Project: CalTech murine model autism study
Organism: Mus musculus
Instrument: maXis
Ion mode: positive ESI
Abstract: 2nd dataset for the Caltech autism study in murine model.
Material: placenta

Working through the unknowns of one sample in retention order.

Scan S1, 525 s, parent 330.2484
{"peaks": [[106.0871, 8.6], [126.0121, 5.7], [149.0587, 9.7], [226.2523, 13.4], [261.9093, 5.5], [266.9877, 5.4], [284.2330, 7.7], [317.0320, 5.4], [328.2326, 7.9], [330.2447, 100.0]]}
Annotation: Fragments with one fitting formula: 106.0871 C4H12NO2+. No formula scored well. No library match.

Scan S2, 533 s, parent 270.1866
{"peaks": [[121.1059, 4.4], [144.0691, 4.6], [171.2128, 6.4], [172.1122, 22.8, "C12H14N+"], [184.1121, 11.5, "C13H14N+"], [202.0388, 4.0], [212.1574, 7.4, "C16H20+•"], [214.1607, 57.9, "C15H20N+"], [215.1681, 12.5, "C15H21N+•"], [270.1862, 100.0, "precursor"]]}
Annotation: Best ion formula, uncertain: C18H24NO+.

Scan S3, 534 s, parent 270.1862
{"peaks": [[172.1160, 9.3], [172.9547, 4.7], [185.0100, 5.0], [186.1243, 12.8], [212.1464, 16.0], [214.1599, 85.7, "C15H20N+"], [215.1630, 17.9], [245.9276, 4.3], [249.1545, 3.8], [270.1853, 100.0, "precursor"]]}
Annotation: Ion C18H24NO+, likely [M+H]+ of C18H23NO; structure open. This scan alone may not settle the call.

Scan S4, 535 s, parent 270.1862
{"peaks": [[121.0653, 4.8, "C8H9O+"], [144.0805, 5.1, "C10H10N+"], [184.1115, 8.1], [197.9475, 5.0], [212.1457, 11.3], [214.1116, 6.8], [214.1594, 100.0, "C15H20N+"], [215.1611, 5.5], [229.0198, 4.3], [270.1866, 65.8, "precursor"]]}
Annotation: Ion C18H24NO+, likely [M+H]+ of C18H23NO; structure open. This scan alone may not settle the call.

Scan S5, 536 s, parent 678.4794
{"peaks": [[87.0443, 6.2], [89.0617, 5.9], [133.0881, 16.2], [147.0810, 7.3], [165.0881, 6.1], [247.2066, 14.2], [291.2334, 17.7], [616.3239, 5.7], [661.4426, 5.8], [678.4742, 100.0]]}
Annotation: Fragments with one fitting formula: 87.0443 C4H7O2+. No formula scored well. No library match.

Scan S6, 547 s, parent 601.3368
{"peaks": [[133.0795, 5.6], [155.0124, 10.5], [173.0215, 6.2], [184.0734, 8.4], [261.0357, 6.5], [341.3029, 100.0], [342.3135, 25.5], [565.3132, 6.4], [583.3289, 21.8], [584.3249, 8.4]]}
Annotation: The ion is C27H54O12P+.

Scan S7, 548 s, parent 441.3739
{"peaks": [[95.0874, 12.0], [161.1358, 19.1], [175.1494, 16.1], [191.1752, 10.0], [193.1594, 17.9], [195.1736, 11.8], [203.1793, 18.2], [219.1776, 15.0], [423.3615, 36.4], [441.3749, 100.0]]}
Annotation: Best ion formula, uncertain: C30H49O2+.

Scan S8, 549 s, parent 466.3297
{"peaks": [[142.0249, 5.1], [155.0138, 5.5], [294.3173, 49.0, "C20H40N+"], [295.3197, 8.5], [337.2758, 5.8, "C21H37O3+"], [392.2921, 5.2, "C20H43NO4P+"], [448.3271, 3.4], [463.3042, 3.7], [464.3153, 4.2], [466.3305, 100.0, "precursor"]]}
Annotation: Ion C23H49NO6P+, likely [M+H]+ of C23H48NO6P; structure open.

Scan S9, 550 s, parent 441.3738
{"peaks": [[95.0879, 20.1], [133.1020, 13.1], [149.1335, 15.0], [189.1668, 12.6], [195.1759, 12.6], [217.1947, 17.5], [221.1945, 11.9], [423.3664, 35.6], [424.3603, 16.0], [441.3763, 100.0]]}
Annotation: Best ion formula, uncertain: C30H49O2+.

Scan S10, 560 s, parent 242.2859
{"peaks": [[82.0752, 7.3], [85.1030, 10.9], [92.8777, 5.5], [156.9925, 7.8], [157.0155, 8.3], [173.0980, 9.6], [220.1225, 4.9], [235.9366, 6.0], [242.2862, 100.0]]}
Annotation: Best ion formula, uncertain: C16H36N+. This scan alone may not settle the call.

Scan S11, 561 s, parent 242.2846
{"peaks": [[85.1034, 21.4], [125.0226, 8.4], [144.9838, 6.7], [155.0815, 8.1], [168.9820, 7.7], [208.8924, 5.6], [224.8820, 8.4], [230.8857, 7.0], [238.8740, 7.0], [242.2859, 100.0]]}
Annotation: The ion is C16H36N+.

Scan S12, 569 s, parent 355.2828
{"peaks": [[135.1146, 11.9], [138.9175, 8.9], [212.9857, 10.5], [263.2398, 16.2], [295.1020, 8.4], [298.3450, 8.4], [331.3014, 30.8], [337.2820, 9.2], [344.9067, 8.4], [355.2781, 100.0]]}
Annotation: No formula scored well. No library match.

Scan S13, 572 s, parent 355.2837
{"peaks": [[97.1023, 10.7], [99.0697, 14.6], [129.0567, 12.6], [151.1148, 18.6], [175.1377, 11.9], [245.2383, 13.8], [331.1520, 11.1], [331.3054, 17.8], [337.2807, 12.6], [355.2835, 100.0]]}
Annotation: Best ion formula, uncertain: C21H39O4+. This scan alone may not settle the call.

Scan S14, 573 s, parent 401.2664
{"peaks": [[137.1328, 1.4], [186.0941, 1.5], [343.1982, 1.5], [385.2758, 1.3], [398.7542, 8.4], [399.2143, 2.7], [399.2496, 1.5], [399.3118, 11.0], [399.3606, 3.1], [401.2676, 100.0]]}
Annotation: Best ion formula, uncertain: C23H38NaO4+. Another ion of the same compound would help confirm this.

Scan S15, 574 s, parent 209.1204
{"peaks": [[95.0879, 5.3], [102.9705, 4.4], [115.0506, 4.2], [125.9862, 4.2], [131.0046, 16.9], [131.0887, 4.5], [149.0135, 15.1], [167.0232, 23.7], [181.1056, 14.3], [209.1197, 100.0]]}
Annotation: No formula scored well. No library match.

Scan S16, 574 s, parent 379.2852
{"peaks": [[131.0845, 15.2], [133.1007, 10.7, "C10H13+"], [149.0969, 16.7, "C10H13O+"], [175.1494, 13.4, "C13H19+"], [203.1769, 14.4], [269.2267, 38.2, "C20H29+"], [287.2384, 73.1, "C20H31O+"], [288.2387, 13.6], [361.2809, 11.5], [379.2844, 100.0, "precursor"]]}
Annotation: A weak lead: MG 20:4, C23H38O4, [M+H]+. This scan alone may not settle the call.

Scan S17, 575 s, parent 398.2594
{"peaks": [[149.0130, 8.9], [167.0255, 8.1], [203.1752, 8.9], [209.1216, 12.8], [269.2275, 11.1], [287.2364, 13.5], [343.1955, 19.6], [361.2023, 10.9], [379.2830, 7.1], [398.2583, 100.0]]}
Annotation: No formula scored well. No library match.

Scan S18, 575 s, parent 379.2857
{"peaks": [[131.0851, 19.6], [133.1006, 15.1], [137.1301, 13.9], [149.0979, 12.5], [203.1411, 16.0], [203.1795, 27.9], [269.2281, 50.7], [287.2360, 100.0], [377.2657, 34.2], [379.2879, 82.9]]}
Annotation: The ion is C23H39O4+. This scan alone may not settle the call.

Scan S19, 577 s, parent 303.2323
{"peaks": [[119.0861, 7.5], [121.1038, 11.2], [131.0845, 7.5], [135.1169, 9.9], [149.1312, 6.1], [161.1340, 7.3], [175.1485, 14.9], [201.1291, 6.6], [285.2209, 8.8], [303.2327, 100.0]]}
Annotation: The ion is C20H31O2+.

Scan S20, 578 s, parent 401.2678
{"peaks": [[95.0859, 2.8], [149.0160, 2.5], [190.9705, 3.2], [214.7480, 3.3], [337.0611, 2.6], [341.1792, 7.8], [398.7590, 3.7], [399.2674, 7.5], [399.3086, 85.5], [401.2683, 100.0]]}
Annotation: Best ion formula, uncertain: C23H38NaO4+. Another ion of the same compound would help confirm this.

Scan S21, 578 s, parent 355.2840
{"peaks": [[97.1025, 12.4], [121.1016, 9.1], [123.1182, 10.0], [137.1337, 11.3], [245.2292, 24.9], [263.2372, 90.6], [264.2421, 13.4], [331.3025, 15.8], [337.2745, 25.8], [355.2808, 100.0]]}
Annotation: Neutral losses: H2O to 337.2745. Candidate ion formulas, none certain: C21H39O4+ 0.92. Top candidate: [M+H]+ of C21H38O4. Under C21H39O4+: fragments: 337.2745 C21H37O3+, 263.2372 C18H31O+, 137.1337 C10H17+, 123.1182 C9H15+, 121.1016 C9H13+, 97.1025 C7H13+. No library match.

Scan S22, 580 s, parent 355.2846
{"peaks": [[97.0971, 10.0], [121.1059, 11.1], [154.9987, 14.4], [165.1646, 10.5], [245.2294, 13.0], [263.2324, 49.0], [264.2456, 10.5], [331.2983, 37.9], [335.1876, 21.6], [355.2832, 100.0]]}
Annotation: Fragments with one fitting formula: 165.1646 C12H21+. No formula scored well. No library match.

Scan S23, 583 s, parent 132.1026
{"peaks": [[86.0968, 100.0, "C5H12N+"], [93.0153, 8.4], [100.0148, 5.7], [112.0271, 8.8], [115.9709, 11.1], [116.9735, 5.4], [121.9676, 6.1], [132.1028, 78.1, "precursor"]]}
Annotation: [M+H]+ of C6H13NO2; a weak lead is Leucine, CC(C)CC(N)C(=O)O or something close to it. Class: Carboxylic acids and derivatives. This scan alone may not settle the call.
Ranked candidates for C6H13NO2 [M+H]+: Leucine, CC(C)CC(N)C(=O)O (0.53) | Isoleucine, CCC(C)C(N)C(=O)O (0.08) | not listed (0.39)

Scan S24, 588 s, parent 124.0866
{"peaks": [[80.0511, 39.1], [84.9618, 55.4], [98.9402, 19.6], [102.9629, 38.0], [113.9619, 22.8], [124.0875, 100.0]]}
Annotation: Best ion formula, uncertain: C6H10N3+. This scan alone may not settle the call.

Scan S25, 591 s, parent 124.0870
{"peaks": [[80.0499, 36.7, "C5H6N+"], [115.9641, 24.4], [124.0879, 100.0, "precursor"]]}
Annotation: Ion C6H10N3+, likely [M+H]+ of C6H9N3; structure open.
Ranked candidates for C6H9N3 [M+H]+: benzene-1,3,5-triamine, Nc1cc(N)cc(N)c1 (0.14) | benzene-1,2,4-triamine, Nc1ccc(N)c(N)c1 (0.06) | benzene-1,2,3-triamine, Nc1cccc(N)c1N (0.04) | not listed (0.76)

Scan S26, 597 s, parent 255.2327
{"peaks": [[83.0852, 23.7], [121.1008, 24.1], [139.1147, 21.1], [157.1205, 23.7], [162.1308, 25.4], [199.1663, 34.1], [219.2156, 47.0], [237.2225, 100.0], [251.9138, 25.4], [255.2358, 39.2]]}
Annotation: The ion is C16H31O2+.

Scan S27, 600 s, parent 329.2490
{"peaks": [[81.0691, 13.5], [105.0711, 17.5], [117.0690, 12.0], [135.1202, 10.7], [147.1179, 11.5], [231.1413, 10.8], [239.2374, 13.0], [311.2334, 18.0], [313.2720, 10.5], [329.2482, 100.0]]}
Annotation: Best ion formula, uncertain: C22H33O2+.

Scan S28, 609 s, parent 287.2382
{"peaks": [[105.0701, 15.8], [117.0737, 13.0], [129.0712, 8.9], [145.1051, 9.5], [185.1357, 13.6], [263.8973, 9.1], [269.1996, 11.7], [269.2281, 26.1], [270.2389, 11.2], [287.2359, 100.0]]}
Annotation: Neutral losses: H2O to 269.2281. Fragments with one fitting formula: 129.0712 C10H9+, 105.0701 C8H9+. No formula scored well. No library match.

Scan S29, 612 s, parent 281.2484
{"peaks": [[83.0855, 21.5, "C6H11+"], [97.1022, 42.1, "C7H13+"], [111.1163, 53.5], [175.1485, 16.8], [193.1608, 25.7, "C13H21O+"], [197.1575, 19.0], [245.2274, 34.7, "C18H29+"], [263.2368, 100.0, "C18H31O+"], [264.2404, 36.9], [281.2482, 38.5, "precursor"]]}
Annotation: The ion is C18H33O2+. This scan alone may not settle the call.

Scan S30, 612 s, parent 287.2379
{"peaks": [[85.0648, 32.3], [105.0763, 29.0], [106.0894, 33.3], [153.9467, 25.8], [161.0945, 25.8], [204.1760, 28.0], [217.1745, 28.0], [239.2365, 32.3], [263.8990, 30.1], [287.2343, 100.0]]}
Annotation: Best ion formula, uncertain: C20H31O+. This scan alone may not settle the call.

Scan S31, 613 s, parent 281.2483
{"peaks": [[81.0697, 22.3, "C6H9+"], [83.0856, 43.3, "C6H11+"], [97.1023, 44.2, "C7H13+"], [111.1172, 42.4, "C8H15+"], [125.1318, 21.3], [175.1478, 17.3], [183.1395, 18.5, "C11H19O2+"], [245.2251, 43.8], [263.2368, 100.0, "C18H31O+"], [281.2464, 41.3, "precursor"]]}
Annotation: Ion C18H33O2+, likely [M+H]+ of C18H32O2; structure open. Class: Fatty Acyls.

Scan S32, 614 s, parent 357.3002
{"peaks": [[95.0828, 9.4], [121.1021, 17.8, "C9H13+"], [135.1154, 21.7], [163.1513, 9.5], [165.1687, 10.8], [167.1457, 13.4], [247.2401, 30.4], [265.2530, 100.0, "C18H33O+"], [266.2549, 12.4], [339.2898, 49.1, "C21H39O3+"]]}
Annotation: The ion is C21H41O4+. This scan alone may not settle the call.

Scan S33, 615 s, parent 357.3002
{"peaks": [[83.0874, 14.6], [97.1017, 16.6, "C7H13+"], [109.1040, 9.5], [135.1178, 19.9, "C10H15+"], [165.1653, 12.0, "C12H21+"], [247.2473, 22.2], [265.2540, 100.0, "C18H33O+"], [266.2584, 14.1], [332.3113, 9.3], [339.2927, 32.3, "C21H39O3+"]]}
Annotation: The ion is C21H41O4+. This scan alone may not settle the call.

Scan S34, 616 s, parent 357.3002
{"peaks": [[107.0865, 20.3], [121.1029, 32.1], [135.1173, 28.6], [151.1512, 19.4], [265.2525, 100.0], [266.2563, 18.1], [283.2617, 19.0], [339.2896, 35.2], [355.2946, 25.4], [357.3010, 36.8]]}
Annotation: Ion C21H41O4+, likely [M+H]+ of C21H40O4; structure open.
